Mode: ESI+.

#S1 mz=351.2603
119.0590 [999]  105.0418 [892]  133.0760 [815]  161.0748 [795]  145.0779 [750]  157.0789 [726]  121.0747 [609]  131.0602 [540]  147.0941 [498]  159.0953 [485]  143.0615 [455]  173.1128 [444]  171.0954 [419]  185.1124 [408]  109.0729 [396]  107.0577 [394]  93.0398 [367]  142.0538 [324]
Small ions: 133.0760 C8H9N2+, 131.0602 C8H7N2+. RT = 360 s

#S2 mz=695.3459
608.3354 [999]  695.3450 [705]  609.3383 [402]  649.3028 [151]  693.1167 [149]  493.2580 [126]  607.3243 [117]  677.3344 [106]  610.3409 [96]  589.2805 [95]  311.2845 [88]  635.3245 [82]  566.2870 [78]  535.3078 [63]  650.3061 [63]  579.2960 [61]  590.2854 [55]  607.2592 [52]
Likely formula C40H46N4O7 ([M+H]+, ion C40H47N4O7+). A better scan would help confirm this. RT = 373 s.
Peak assignments: 535.3078 = C34H39N4O2+; 566.2870 = C31H40N3O7+; 579.2960 = C35H39N4O4+; 589.2805 = C36H37N4O4+; 590.2854 = C33H40N3O7+; 649.3028 = C38H41N4O6+ (loss of C2H6O); 677.3344 = C40H45N4O6+ (loss of H2O); 695.3450 = C40H47N4O7+ precursor

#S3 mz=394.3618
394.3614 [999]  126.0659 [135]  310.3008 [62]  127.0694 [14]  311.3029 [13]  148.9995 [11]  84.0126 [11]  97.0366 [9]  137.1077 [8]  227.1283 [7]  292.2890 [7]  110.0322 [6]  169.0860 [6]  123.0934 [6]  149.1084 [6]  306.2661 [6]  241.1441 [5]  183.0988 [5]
Small ions: 137.1077 C8H13N2+, 126.0659 C5H8N3O+. RT = 375 s

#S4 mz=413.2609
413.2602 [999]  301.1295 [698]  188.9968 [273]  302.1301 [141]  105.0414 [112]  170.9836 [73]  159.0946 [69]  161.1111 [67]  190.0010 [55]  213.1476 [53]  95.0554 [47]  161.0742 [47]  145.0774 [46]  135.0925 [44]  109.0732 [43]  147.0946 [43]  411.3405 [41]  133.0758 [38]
Small ions: 133.0758 C8H9N2+. RT = 357 s

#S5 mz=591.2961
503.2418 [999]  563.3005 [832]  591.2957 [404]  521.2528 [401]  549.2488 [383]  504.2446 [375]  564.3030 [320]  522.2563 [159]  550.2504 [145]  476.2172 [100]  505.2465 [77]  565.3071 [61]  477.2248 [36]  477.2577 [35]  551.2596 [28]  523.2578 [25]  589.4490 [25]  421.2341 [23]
Losses from the precursor: CO to 563.3005, C3H6 to 549.2488. RT = 378 s

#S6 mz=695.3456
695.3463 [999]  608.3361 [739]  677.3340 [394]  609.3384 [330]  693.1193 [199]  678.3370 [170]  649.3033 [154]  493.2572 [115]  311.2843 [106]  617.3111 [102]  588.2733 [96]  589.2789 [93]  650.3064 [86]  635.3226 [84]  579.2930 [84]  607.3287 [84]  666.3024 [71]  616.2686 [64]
Likely formula C40H46N4O7 ([M+H]+, ion C40H47N4O7+). A better scan would help confirm this. RT = 375 s.
Peak assignments: 579.2930 = C32H41N3O7+•; 588.2733 = C38H38NO5+; 607.3287 = C37H43N4O4+ (loss of C3H4O3); 608.3361 = C39H46NO5+ (loss of CHN3O2); 616.2686 = C39H38NO6+ (loss of CH9N3O); 617.3111 = C38H41N4O4+ (loss of C2H6O3); 635.3226 = C38H43N4O5+ (loss of C2H4O2); 649.3033 = C38H41N4O6+ (loss of C2H6O); 677.3340 = C40H45N4O6+ (loss of H2O); 695.3463 = C40H47N4O7+ precursor

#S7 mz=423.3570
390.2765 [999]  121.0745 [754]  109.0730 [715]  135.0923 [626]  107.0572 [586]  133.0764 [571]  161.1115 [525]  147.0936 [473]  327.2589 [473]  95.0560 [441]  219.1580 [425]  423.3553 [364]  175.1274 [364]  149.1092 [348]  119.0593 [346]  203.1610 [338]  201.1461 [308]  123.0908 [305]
Small ions: 135.0923 C8H11N2+, 133.0764 C8H9N2+. RT = 352 s

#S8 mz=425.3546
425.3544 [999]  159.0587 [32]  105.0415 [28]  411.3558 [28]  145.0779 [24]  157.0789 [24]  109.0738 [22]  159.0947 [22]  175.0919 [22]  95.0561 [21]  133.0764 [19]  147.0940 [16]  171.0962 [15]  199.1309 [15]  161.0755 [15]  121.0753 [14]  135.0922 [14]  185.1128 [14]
Small ions: 135.0922 C8H11N2+, 133.0764 C8H9N2+. RT = 366 s

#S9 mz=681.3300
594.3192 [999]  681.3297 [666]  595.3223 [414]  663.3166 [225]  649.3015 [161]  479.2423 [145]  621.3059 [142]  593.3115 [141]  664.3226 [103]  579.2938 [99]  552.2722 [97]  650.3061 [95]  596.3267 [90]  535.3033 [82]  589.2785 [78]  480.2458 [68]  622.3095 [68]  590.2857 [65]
Losses from the precursor: H2O to 663.3166, CH4O to 649.3015, C2H4O2 to 621.3059. RT = 365 s

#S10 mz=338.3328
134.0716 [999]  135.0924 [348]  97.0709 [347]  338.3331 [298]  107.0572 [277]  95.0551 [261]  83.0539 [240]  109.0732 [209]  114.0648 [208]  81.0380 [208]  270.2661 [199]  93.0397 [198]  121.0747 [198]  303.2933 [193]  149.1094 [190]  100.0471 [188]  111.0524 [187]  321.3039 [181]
Small ions: 134.0716 C7H8N3+. RT = 353 s

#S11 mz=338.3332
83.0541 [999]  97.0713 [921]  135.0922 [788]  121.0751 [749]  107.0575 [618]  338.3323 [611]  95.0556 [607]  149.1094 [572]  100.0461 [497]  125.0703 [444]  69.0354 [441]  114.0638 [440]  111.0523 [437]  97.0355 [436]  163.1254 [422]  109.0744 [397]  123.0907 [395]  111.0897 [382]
Small ions: 135.0922 C8H11N2+. RT = 360 s

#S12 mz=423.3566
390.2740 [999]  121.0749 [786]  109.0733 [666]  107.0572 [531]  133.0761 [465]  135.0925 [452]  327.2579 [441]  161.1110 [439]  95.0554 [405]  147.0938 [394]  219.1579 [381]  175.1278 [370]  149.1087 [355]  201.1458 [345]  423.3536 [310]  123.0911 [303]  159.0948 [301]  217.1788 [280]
Small ions: 133.0761 C8H9N2+, 123.0911 C7H11N2+. RT = 354 s

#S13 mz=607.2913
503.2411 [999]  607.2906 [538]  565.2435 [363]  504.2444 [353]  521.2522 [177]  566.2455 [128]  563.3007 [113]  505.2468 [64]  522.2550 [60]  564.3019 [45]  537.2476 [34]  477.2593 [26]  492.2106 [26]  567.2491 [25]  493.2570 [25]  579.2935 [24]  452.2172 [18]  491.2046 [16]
Losses from the precursor: C3H6 to 565.2435, CO2 to 563.3007. RT = 380 s

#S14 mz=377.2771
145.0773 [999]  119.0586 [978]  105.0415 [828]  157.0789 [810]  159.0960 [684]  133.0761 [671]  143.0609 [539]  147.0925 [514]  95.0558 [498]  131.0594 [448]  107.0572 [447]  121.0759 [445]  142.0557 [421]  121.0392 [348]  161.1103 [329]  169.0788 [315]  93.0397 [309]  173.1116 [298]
Small ions: 143.0609 C9H7N2+, 133.0761 C8H9N2+, 121.0759 C7H9N2+. RT = 370 s

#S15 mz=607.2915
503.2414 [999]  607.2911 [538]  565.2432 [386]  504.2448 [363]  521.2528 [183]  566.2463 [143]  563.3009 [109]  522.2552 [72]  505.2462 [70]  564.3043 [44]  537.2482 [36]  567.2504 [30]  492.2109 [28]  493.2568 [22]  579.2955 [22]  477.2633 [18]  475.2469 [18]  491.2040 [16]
Losses from the precursor: C3H6 to 565.2432, CO2 to 563.3009. RT = 382 s

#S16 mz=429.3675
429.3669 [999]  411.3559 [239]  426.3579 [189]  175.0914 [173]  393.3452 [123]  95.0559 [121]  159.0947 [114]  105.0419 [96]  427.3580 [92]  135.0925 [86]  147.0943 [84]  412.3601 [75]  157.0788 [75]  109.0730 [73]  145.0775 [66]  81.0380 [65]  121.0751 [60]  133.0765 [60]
Losses from the precursor: H2O to 411.3559, 2 H2O to 393.3452. Small ions: 133.0765 C8H9N2+. RT = 366 s

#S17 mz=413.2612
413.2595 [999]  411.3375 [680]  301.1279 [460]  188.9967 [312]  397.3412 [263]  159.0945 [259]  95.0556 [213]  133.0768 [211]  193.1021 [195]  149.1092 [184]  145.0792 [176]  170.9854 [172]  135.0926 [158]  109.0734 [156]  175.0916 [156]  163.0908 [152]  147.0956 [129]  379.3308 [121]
No annotation. RT = 352 s

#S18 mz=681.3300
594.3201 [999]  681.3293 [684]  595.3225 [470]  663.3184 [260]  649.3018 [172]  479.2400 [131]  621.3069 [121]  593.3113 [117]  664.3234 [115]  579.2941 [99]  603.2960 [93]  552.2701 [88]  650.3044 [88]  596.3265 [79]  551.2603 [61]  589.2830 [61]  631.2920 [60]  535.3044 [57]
Losses from the precursor: H2O to 663.3184, CH4O to 649.3018, C2H4O2 to 621.3069. RT = 363 s

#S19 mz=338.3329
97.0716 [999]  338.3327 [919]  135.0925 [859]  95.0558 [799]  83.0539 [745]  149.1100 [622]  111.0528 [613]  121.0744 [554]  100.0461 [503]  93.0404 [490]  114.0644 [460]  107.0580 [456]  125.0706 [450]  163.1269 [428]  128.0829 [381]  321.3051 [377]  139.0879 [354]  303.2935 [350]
Losses from the precursor: NH3 to 321.3051. Small ions: 125.0706 C6H9N2O+. RT = 359 s

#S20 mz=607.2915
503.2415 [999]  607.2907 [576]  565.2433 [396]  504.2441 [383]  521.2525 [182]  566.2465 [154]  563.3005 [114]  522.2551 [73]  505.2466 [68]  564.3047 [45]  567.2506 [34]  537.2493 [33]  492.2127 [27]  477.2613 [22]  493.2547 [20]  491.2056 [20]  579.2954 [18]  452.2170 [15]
Losses from the precursor: C3H6 to 565.2433, CO2 to 563.3005. RT = 381 s

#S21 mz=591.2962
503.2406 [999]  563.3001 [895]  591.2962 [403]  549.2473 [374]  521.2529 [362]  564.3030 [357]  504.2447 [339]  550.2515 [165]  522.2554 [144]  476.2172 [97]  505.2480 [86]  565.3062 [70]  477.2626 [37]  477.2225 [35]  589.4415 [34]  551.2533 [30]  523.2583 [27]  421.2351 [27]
Losses from the precursor: CO to 563.3001, C3H6 to 549.2473. RT = 381 s

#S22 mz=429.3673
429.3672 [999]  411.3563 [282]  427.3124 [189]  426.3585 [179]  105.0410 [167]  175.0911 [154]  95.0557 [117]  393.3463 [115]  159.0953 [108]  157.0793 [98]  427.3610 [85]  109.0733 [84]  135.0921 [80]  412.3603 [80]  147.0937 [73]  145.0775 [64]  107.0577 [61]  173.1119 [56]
Losses from the precursor: H2O to 411.3563, 2 H2O to 393.3463. Small ions: 135.0921 C8H11N2+. RT = 365 s

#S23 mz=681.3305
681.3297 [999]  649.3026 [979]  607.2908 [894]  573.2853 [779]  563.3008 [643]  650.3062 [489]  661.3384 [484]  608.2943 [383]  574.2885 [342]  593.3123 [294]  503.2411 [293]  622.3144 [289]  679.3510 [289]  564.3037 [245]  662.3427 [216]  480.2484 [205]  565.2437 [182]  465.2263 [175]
Losses from the precursor: CH4O to 649.3026. RT = 378 s

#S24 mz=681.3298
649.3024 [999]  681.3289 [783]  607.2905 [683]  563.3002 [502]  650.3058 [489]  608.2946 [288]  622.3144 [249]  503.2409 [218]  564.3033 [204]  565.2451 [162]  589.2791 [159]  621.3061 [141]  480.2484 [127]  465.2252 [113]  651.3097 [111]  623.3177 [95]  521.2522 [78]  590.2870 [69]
Losses from the precursor: CH4O to 649.3024, C2H4O2 to 621.3061. RT = 381 s

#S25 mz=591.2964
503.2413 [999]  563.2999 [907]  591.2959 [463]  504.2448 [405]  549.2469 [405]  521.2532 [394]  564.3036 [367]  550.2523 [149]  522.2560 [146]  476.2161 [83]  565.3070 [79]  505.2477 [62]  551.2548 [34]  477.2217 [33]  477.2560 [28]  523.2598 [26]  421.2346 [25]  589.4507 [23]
Losses from the precursor: CO to 563.2999, C3H6 to 549.2469. RT = 376 s

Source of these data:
Organism: Moorena bouillonii
Instrument: impact HD
Sample metadata: setting: Saipan; latitude and longitude as deposited: 15.16 N, 145.70 E; extract: dichloromethane-methanol (2:1); material: cyanobacterial biomass; shrimp association: shrimp
Study: Moorena bouillonii extracts
Accession: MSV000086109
